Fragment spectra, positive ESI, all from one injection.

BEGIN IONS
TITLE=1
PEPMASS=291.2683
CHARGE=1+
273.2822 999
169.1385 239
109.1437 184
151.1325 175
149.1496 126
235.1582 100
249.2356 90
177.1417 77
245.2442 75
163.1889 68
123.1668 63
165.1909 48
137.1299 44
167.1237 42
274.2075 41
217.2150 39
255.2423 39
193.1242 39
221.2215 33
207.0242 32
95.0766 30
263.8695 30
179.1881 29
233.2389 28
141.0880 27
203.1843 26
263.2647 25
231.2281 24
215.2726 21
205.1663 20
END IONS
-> Best ion formula, uncertain: C20H35O+. A better scan would help confirm this. Much of the strong signal is not assigned to this ion. Eluted at 808 s.

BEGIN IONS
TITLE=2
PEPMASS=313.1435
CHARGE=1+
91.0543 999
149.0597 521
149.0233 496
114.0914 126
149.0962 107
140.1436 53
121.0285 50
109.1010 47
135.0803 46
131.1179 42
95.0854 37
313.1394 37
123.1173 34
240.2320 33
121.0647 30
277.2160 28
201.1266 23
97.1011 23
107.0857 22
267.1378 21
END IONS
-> [M+H]+ of C19H20O4; probably Benzyl butyl phthalate, CCCCOC(=O)c1ccccc1C(=O)OCc1ccccc1 or a near isomer. (p = 0.70). Eluted at 813 s.
Peak assignments: m/z 91.0543 C7H7+ | m/z 109.1010 C8H13+ | m/z 121.0285 C7H5O2+ | m/z 135.0803 C9H11O+ | m/z 149.0233 C8H5O3+ | m/z 149.0597 C9H9O2+ | m/z 149.0962 C10H13O+
Chance of each structure for C19H20O4 [M+H]+: Benzyl butyl phthalate, CCCCOC(=O)c1ccccc1C(=O)OCc1ccccc1, p=0.70 | something else, p=0.30

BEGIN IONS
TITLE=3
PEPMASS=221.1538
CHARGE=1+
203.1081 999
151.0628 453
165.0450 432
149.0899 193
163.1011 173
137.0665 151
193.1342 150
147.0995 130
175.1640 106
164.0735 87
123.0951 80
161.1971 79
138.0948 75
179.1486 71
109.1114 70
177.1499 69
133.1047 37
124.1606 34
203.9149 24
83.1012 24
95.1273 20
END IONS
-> Ion formula C14H21O2+; adduct and structure open. A better scan would help confirm this. Much of the strong signal is not assigned to this ion. Eluted at 816 s.

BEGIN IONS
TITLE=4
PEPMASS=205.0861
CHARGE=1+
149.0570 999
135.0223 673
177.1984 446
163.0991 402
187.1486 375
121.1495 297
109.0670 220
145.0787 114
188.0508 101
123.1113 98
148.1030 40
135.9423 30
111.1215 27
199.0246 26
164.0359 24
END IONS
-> Ion formula C12H13O3+; adduct and structure open. A better scan would help confirm this. Much of the strong signal is not assigned to this ion. Eluted at 818 s.

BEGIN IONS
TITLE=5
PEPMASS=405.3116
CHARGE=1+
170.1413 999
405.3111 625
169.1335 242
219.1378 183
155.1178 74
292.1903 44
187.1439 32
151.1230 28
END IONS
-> Best ion formula, uncertain: C24H41N2O3+. A better scan would help confirm this. (p = 0.77). Eluted at 819 s.
Peak assignments: m/z 155.1178 C8H15N2O+ | m/z 169.1335 C9H17N2O+ | m/z 219.1378 C14H19O2+ | m/z 292.1903 C17H26NO3+ | m/z 405.3111 C24H41N2O3+ (precursor)

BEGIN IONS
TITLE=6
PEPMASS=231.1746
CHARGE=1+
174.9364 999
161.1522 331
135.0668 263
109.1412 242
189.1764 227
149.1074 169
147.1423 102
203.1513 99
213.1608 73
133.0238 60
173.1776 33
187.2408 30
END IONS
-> Ion formula C16H23O+; adduct and structure open. A better scan would help confirm this. Much of the strong signal is not assigned to this ion. Eluted at 822 s.

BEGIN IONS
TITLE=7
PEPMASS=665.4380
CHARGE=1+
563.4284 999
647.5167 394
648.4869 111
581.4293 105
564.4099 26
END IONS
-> Best ion formula, uncertain: C32H66NaO12+. This ion alone may not settle the call. Much of the strong signal is not assigned to this ion. Eluted at 826 s.

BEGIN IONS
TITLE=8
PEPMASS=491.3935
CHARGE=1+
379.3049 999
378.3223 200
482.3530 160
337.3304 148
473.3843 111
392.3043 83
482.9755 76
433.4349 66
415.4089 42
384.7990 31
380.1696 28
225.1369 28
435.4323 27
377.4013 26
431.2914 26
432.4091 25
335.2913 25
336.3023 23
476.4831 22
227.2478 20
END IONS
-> Best ion formula, uncertain: C27H55O7+. (p = 0.58). Eluted at 835 s.
Peak assignments: m/z 379.3049 C20H43O6+ | m/z 473.3843 C27H53O6+

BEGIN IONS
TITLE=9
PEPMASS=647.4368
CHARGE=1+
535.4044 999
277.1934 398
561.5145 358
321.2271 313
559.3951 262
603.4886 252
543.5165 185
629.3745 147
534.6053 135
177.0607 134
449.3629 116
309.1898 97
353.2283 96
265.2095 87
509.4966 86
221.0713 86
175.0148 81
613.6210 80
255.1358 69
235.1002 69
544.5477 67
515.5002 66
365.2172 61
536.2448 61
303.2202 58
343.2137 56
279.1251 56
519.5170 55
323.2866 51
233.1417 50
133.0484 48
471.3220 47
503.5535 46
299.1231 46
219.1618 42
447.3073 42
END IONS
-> Ion formula C34H63O11+; adduct and structure open. A better scan would help confirm this. Eluted at 840 s.

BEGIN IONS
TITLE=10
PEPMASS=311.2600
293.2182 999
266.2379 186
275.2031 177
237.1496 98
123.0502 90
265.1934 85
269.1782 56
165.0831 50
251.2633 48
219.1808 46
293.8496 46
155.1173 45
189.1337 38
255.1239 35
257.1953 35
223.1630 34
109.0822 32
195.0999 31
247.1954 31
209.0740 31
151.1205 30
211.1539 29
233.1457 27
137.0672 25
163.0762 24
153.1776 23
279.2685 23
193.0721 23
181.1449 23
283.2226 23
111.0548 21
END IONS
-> Best ion formula, uncertain: C19H35O3+. A better scan would help confirm this. Much of the strong signal is not assigned to this ion. Eluted at 847 s.

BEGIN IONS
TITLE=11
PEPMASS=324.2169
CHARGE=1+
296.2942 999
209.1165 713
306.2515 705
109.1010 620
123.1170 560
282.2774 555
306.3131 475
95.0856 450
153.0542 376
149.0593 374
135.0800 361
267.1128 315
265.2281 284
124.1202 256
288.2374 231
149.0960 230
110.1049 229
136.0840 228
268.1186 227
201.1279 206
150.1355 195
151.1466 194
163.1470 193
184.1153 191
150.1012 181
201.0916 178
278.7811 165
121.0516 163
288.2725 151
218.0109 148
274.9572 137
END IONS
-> Best ion formula, uncertain: C18H30NO4+. Eluted at 852 s.

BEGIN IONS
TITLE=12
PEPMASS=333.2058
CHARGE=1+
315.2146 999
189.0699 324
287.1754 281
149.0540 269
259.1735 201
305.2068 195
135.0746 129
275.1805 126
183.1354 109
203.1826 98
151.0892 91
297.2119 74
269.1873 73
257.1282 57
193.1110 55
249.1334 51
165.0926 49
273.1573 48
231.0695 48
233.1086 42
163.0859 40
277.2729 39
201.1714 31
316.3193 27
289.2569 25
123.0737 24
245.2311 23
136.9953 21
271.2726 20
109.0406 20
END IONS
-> Ion formula C20H29O4+; adduct and structure open. A better scan would help confirm this. Much of the strong signal is not assigned to this ion. Eluted at 853 s.

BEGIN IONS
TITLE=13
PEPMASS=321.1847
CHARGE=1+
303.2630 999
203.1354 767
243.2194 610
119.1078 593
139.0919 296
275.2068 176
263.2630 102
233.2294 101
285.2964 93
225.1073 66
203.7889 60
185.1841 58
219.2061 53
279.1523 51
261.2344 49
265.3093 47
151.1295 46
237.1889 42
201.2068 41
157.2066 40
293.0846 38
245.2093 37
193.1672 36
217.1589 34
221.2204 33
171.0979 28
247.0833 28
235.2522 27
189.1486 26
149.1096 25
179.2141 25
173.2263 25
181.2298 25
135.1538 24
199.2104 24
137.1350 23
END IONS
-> Ion formula C22H25O2+; adduct and structure open. A better scan would help confirm this. Much of the strong signal is not assigned to this ion. Eluted at 858 s.

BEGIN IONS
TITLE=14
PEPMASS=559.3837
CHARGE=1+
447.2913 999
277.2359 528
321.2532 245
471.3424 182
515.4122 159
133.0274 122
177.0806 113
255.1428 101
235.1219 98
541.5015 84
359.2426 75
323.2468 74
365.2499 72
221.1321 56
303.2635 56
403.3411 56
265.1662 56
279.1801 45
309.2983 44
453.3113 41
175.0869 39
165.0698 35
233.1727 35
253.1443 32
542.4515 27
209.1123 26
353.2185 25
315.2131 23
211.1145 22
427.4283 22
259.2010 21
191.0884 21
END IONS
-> Ion formula C30H55O9+; adduct and structure open. A better scan would help confirm this. Eluted at 864 s.

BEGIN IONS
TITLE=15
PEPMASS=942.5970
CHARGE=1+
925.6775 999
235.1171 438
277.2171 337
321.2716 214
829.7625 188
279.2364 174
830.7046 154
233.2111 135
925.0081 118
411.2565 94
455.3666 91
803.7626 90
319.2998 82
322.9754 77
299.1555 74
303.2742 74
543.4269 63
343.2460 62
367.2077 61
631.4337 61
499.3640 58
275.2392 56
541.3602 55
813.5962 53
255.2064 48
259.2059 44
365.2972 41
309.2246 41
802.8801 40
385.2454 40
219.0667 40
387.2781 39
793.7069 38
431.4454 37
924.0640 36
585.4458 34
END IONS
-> Ion formula C46H88NO18+; adduct and structure open. A better scan would help confirm this. Much of the strong signal is not assigned to this ion. Eluted at 865 s.

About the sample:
Source: Homo sapiens
Instrument: LTQ Orbitrap Velos
Material: primary human airway epithelial cells
Method: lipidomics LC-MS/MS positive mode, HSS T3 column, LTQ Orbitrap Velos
Treatment: mock infection
Time: 0 h
Project: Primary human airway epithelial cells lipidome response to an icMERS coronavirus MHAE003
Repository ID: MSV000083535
